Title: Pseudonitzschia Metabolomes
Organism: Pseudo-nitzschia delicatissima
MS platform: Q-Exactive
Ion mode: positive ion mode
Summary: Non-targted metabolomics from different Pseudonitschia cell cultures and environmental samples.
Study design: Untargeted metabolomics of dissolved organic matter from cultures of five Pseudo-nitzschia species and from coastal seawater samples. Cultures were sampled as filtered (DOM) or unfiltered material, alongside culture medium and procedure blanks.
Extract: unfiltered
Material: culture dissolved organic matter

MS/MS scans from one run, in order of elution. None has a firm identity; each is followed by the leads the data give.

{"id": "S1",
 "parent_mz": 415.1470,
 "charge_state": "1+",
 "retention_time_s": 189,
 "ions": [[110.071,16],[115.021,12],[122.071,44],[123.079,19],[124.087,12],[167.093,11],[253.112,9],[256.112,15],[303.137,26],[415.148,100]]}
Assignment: Fragments with one fitting formula: 167.093 C7H11N4O+, 124.087 C6H10N3+, 122.071 C6H8N3+, 110.071 C5H8N3+. Tentative formulas, best first: C17H27N4O4S2+, score 0.25. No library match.

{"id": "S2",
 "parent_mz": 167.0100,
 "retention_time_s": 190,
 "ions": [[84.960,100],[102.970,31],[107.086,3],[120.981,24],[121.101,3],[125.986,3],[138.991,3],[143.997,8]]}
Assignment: Reads as calcium adduct ion (CaC3H8N2O2Na+). Estimated probability 0.86.

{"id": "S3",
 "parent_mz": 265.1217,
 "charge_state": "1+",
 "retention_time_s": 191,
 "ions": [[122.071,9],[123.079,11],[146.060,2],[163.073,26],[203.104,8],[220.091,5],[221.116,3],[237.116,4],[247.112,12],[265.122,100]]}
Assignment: Ion formula probably C18H17O2+. The call may need more than this one scan.

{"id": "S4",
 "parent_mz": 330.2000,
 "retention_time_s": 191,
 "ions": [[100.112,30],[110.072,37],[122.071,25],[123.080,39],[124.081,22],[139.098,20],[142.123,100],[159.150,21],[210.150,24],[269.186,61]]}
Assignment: Fragments with one fitting formula: 159.150 C8H19N2O+, 142.123 C8H16NO+, 139.098 C6H11N4+, 123.080 C8H11O+, 122.071 C6H8N3+, 110.072 C5H8N3+, 100.112 C6H14N+. No confident formula. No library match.

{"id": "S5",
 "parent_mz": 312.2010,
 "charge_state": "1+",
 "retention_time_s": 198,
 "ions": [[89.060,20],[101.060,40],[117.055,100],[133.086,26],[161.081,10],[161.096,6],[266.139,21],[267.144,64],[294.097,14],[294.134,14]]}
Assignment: Likely formula C13H26O7 ([M+NH4]+, ion C13H30NO7+). Estimated probability 0.85.
Assigned peaks: m/z 89.060 C4H9O2+; m/z 101.060 C5H9O2+; m/z 117.055 C5H9O3+; m/z 133.086 C6H13O3+; m/z 161.081 C7H13O4+; m/z 161.096 C11H13O+; m/z 267.144 C11H23O7+
Structure candidates for C13H26O7 [M+NH4]+, most likely first: CCOCCOCCOCCOCCOCC(=O)OC 8%; CCOC(=O)CCOCCOCCOCCOCCO 7%; something else 85%

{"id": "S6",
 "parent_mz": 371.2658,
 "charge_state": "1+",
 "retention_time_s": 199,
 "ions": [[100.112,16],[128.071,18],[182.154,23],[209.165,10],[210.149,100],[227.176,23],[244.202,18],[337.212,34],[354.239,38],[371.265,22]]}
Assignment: [M+H]+ of C18H34N4O4, probably N'-[6-[(6-amino-6-oxohexanoyl)amino]hexyl]hexanediamide, NC(=O)CCCCC(=O)NCCCCCCNC(=O)CCCCC(N)=O. Estimated probability 0.76.
Assigned peaks: m/z 100.112 C6H14N+; m/z 128.071 C6H10NO2+; m/z 182.154 C11H20NO+; m/z 209.165 C12H21N2O+; m/z 210.149 C12H20NO2+; m/z 227.176 C12H23N2O2+; m/z 244.202 C12H26N3O2+; m/z 354.239 C18H32N3O4+; m/z 371.265 C18H35N4O4+ precursor
Structure candidates for C18H34N4O4 [M+H]+, most likely first: N'-[6-[(6-amino-6-oxohexanoyl)amino]hexyl]hexanediamide, NC(=O)CCCCC(=O)NCCCCCCNC(=O)CCCCC(N)=O 76%; something else 24%

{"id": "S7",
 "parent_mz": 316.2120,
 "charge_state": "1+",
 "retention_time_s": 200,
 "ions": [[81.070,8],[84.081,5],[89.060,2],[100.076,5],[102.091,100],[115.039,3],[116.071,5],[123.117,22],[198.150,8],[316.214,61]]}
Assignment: Likely formula C16H29NO5 ([M+H]+, ion C16H30NO5+). Likely class: Fatty Acyls. Estimated probability 0.89.
Assigned peaks: m/z 81.070 C6H9+; m/z 84.081 C5H10N+; m/z 100.076 C5H10NO+; m/z 102.091 C5H12NO+; m/z 116.071 C5H10NO2+; m/z 123.117 C9H15+; m/z 198.150 C11H20NO2+; m/z 316.214 C16H30NO5+ precursor
Structure candidates for C16H29NO5 [M+H]+, most likely first: COC(=O)CCC(=O)OCCN1C(C)(C)CC(O)CC1(C)C 11%; CC1(C)CC(OC(=O)CCCC(=O)O)CC(C)(C)N1CCO (in silico) 3%; COC(=O)CCC(=O)OC1CC(C)(C)N(CCO)C(C)(C)C1 (in silico) 3%; something else 83%

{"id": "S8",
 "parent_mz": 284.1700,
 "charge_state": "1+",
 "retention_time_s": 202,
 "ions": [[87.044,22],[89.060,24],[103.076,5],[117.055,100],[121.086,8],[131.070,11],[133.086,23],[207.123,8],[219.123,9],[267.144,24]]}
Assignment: [M+NH4]+ of C11H22O7; best candidate, uncertain: COC(=O)COCCOCCOCCOCCO. Likely class: Carboxylic acids and derivatives. Estimated probability 0.68.
Assigned peaks: m/z 87.044 C4H7O2+; m/z 89.060 C4H9O2+; m/z 103.076 C5H11O2+; m/z 117.055 C5H9O3+; m/z 121.086 C5H13O3+; m/z 131.070 C6H11O3+; m/z 133.086 C6H13O3+; m/z 207.123 C9H19O5+; m/z 219.123 C10H19O5+; m/z 267.144 C11H23O7+
Structure candidates for C11H22O7 [M+NH4]+, most likely first: COC(=O)COCCOCCOCCOCCO 68%; something else 32%

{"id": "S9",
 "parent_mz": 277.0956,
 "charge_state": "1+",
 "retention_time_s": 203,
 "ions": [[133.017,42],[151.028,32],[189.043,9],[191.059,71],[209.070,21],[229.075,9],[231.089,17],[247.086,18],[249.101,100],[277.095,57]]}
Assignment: Reads as calcium adduct ion (CaC10H21O6+). Estimated probability 0.94.

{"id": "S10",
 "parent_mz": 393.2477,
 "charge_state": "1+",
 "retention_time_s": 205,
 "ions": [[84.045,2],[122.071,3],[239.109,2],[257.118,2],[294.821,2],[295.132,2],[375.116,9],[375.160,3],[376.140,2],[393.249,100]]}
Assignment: The ion is C18H34N4NaO4+. Another ion of the same compound would help confirm this.

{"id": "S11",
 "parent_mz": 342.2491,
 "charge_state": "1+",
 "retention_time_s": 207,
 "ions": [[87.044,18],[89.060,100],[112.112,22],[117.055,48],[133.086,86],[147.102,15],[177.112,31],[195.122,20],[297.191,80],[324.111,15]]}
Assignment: Ion formula probably C15H36NO7+. Estimated probability 0.82.
Assigned peaks: m/z 87.044 C4H7O2+; m/z 89.060 C4H9O2+; m/z 117.055 C5H9O3+; m/z 133.086 C6H13O3+; m/z 147.102 C7H15O3+; m/z 177.112 C8H17O4+; m/z 195.122 C8H19O5+; m/z 297.191 C13H29O7+

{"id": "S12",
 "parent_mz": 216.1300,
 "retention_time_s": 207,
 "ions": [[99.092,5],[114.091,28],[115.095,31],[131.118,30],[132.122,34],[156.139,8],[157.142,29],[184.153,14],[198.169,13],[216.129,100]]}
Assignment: Fragments with one fitting formula: 156.139 C9H18NO+. No confident formula. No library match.

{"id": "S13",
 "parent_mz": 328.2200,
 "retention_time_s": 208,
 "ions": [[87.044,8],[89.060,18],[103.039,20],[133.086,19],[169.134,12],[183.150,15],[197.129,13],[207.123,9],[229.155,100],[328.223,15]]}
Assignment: Fragments with one fitting formula: 133.086 C6H13O3+, 103.039 C4H7O3+, 89.060 C4H9O2+, 87.044 C4H7O2+. No confident formula. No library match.

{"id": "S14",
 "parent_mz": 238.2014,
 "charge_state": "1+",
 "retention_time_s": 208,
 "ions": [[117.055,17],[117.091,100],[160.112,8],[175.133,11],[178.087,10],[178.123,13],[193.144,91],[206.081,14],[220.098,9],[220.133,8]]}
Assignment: Likely formula C11H24O4 ([M+NH4]+, ion C11H28NO4+). This scan alone may not settle the call. Estimated probability 0.81.
Assigned peaks: m/z 117.055 C5H9O3+; m/z 117.091 C6H13O2+; m/z 175.133 C9H19O3+; m/z 193.144 C9H21O4+

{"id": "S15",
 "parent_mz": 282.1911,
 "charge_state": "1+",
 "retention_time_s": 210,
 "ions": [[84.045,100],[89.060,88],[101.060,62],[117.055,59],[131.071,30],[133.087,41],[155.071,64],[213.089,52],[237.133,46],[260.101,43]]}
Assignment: Ion formula probably C12H28NO6+. Estimated probability 0.87.
Assigned peaks: m/z 89.060 C4H9O2+; m/z 101.060 C5H9O2+; m/z 117.055 C5H9O3+; m/z 131.071 C6H11O3+; m/z 133.087 C6H13O3+; m/z 155.071 C8H11O3+; m/z 237.133 C10H21O6+

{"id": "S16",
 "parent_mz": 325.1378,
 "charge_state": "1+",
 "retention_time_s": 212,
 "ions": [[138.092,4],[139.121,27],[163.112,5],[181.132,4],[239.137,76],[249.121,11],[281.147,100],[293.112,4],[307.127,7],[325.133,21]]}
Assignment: Ion formula probably C13H22N2NaO6+. Estimated probability 0.51.
Assigned peaks: m/z 139.121 C6H16N2Na+; m/z 163.112 C11H15O+; m/z 239.137 C10H20N2NaO3+; m/z 249.121 C11H18N2NaO3+; m/z 281.147 C12H22N2NaO4+; m/z 307.127 C13H20N2NaO5+

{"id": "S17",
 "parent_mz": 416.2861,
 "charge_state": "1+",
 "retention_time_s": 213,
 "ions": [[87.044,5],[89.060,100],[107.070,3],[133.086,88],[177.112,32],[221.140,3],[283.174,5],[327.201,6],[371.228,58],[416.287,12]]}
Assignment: Likely formula C18H38O9 ([M+NH4]+, ion C18H42NO9+). Likely class: Organooxygen compounds. Estimated probability 0.84.
Assigned peaks: m/z 87.044 C4H7O2+; m/z 89.060 C4H9O2+; m/z 133.086 C6H13O3+; m/z 177.112 C8H17O4+; m/z 283.174 C12H27O7+; m/z 327.201 C14H31O8+; m/z 371.228 C16H35O9+; m/z 416.287 C18H42NO9+ precursor
Structure candidates for C18H38O9 [M+NH4]+, most likely first: 3,6,9,12,15,18,21,24-octaoxahexacosan-1-ol, CCOCCOCCOCCOCCOCCOCCOCCOCCO 41%; something else 59%

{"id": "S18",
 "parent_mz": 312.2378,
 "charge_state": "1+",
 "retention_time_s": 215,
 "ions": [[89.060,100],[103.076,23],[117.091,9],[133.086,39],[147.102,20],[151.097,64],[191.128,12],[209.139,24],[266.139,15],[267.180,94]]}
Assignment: Likely formula C14H30O6 ([M+NH4]+, ion C14H34NO6+). Estimated probability 0.81.
Assigned peaks: m/z 89.060 C4H9O2+; m/z 103.076 C5H11O2+; m/z 117.091 C6H13O2+; m/z 133.086 C6H13O3+; m/z 147.102 C7H15O3+; m/z 151.097 C6H15O4+; m/z 209.139 C9H21O5+; m/z 267.180 C12H27O6+

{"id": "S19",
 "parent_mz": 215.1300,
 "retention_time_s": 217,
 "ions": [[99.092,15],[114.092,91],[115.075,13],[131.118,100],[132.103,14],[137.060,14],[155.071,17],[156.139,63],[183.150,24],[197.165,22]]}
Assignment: Fragments with one fitting formula: 155.071 C8H11O3+, 99.092 C5H11N2+. No confident formula. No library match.

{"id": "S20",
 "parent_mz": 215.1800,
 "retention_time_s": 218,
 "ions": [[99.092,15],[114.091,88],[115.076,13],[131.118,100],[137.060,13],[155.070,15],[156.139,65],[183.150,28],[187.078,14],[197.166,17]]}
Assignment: No confident formula. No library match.

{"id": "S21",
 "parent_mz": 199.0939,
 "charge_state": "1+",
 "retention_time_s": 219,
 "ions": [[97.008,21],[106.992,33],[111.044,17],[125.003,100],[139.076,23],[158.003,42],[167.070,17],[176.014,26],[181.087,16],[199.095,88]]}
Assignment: No confident formula. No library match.

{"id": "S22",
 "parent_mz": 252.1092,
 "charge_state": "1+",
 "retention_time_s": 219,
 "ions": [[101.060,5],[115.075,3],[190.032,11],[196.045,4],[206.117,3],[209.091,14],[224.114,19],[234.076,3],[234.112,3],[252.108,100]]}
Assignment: Ion formula probably C9H18NO7+. This scan alone may not settle the call.

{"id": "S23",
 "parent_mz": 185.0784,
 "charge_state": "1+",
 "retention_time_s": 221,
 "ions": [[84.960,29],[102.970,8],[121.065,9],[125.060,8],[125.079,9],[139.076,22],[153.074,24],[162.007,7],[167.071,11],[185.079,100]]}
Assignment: Ion formula probably C7H14NaO4+. Another ion of the same compound would help confirm this.

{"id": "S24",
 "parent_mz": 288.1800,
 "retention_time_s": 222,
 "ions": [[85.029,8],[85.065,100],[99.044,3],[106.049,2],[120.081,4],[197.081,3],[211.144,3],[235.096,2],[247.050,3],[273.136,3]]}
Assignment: Fragments with one fitting formula: 85.065 C5H9O+, 85.029 C4H5O2+. Tentative formulas, best first: C14H26NO5+, score 0.35. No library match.

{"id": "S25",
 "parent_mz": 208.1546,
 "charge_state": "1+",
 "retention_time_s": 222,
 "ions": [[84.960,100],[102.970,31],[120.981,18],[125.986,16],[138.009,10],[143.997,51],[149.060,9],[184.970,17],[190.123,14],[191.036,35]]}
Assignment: Ion formula probably C9H22NO4+. The call may need more than this one scan. Much of the strong signal is not assigned to this ion.

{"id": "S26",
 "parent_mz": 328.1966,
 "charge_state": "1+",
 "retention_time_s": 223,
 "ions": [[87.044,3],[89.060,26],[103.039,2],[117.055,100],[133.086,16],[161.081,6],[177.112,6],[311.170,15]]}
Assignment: [M+NH4]+ of C13H26O8, probably COC(=O)COCCOCCOCCOCCOCCO. Estimated probability 0.73.
Assigned peaks: m/z 89.060 C4H9O2+; m/z 117.055 C5H9O3+; m/z 133.086 C6H13O3+; m/z 161.081 C7H13O4+; m/z 177.112 C8H17O4+; m/z 311.170 C13H27O8+
Structure candidates for C13H26O8 [M+NH4]+, most likely first: COC(=O)COCCOCCOCCOCCOCCO 73%; something else 27%

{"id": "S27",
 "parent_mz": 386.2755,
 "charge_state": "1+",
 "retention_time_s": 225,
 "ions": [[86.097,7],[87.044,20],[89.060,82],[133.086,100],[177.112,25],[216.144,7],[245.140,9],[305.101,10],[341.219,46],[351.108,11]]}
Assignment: Ion formula probably C17H40NO8+. Estimated probability 0.54.
Assigned peaks: m/z 87.044 C4H7O2+; m/z 89.060 C4H9O2+; m/z 133.086 C6H13O3+; m/z 177.112 C8H17O4+; m/z 341.219 C15H33O8+
Structure candidates for C17H36O8 [M+NH4]+, most likely first: CC(C)OCCOCCOCCOCCOCCOCCOCCO 34%; something else 66%

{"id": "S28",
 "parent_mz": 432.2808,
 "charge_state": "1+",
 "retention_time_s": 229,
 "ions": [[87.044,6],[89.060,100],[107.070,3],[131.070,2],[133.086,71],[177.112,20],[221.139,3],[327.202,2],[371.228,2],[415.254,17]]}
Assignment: [M+NH4]+ of C18H38O10, probably Nonaethylene glycol, OCCOCCOCCOCCOCCOCCOCCOCCOCCO. Estimated probability 0.88.
Assigned peaks: m/z 87.044 C4H7O2+; m/z 89.060 C4H9O2+; m/z 133.086 C6H13O3+; m/z 177.112 C8H17O4+; m/z 415.254 C18H39O10+
Structure candidates for C18H38O10 [M+NH4]+, most likely first: Nonaethylene glycol, OCCOCCOCCOCCOCCOCCOCCOCCOCCO 88%; something else 12%

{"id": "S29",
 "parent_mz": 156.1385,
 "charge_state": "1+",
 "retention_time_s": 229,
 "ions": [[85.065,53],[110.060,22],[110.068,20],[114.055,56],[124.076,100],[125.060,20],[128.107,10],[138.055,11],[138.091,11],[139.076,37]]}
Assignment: Ion formula probably C9H18NO+.

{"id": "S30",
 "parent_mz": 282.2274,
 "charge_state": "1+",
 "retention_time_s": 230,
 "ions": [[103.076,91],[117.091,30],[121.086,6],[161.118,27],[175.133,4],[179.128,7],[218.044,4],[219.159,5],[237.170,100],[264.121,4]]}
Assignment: Likely formula C13H28O5 ([M+NH4]+, ion C13H32NO5+). Estimated probability 0.76.
Assigned peaks: m/z 103.076 C5H11O2+; m/z 117.091 C6H13O2+; m/z 121.086 C5H13O3+; m/z 179.128 C8H19O4+; m/z 219.159 C11H23O4+; m/z 237.170 C11H25O5+
